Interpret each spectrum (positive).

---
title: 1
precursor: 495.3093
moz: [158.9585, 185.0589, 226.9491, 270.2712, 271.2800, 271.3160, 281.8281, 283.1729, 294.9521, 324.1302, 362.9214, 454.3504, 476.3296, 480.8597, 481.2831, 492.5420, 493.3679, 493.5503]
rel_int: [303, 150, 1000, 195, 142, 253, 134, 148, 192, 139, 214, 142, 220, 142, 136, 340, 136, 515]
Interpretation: Tentative composition C29H44NaO5+. Another ion of the same compound would help confirm this. RT 10.1 min.

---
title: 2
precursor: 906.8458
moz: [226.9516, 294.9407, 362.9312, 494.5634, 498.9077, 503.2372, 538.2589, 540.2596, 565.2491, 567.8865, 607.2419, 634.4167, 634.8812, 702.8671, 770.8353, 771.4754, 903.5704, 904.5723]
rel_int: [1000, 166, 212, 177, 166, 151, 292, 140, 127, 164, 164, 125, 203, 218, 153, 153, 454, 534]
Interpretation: Tentative composition C57H112NO6+. This scan alone may not settle the call. Some main peaks are unassigned, so the spectrum may be mixed. RT 11.4 min.

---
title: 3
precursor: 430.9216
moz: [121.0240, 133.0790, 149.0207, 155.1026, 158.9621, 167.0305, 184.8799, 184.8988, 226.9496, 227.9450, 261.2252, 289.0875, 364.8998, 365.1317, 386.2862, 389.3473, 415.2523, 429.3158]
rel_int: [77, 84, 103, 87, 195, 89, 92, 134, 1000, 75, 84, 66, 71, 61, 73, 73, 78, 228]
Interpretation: Reads as inorganic or metal-containing ion. This scan alone may not settle the call. RT 11.0 min.

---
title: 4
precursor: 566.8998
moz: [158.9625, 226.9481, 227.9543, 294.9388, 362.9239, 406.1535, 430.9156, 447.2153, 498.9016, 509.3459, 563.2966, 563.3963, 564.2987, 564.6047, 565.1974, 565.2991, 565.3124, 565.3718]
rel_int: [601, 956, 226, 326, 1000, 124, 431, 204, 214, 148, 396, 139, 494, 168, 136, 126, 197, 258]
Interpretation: Reads as inorganic or metal-containing ion. This scan alone may not settle the call. RT 11.2 min.

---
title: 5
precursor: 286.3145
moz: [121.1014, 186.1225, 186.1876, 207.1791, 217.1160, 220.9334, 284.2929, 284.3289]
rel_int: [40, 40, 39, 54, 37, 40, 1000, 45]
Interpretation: Tentative composition C18H40NO+. RT 8.9 min.

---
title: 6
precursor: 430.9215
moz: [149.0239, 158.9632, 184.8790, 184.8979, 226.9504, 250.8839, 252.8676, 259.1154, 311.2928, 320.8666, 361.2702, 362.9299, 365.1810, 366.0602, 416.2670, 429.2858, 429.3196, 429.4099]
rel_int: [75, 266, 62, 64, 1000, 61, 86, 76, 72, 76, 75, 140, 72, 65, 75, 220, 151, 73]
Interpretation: Reads as inorganic or metal-containing ion. This scan alone may not settle the call. RT 11.5 min.

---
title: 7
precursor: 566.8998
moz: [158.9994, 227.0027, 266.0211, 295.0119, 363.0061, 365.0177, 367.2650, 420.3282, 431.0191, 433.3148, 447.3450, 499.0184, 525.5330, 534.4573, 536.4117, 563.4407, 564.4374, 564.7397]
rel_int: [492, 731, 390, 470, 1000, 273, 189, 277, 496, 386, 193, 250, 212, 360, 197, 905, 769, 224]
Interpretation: Reads as inorganic or metal-containing ion. This scan alone may not settle the call. RT 11.3 min.

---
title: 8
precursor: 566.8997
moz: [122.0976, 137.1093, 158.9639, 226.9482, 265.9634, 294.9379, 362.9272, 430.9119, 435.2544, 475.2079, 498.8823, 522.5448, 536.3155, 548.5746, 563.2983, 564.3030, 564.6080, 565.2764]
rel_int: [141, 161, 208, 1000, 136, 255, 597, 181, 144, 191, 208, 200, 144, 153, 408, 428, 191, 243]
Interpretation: Reads as inorganic or metal-containing ion. This scan alone may not settle the call. RT 11.1 min.

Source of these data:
Organism or sample type: Cyanobacteria
MS platform: maXis
Preparation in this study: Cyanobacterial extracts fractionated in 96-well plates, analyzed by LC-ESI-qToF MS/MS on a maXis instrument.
Method: LC-ESI-qToF MS/MS, maXis
Study: Cyanobacteria
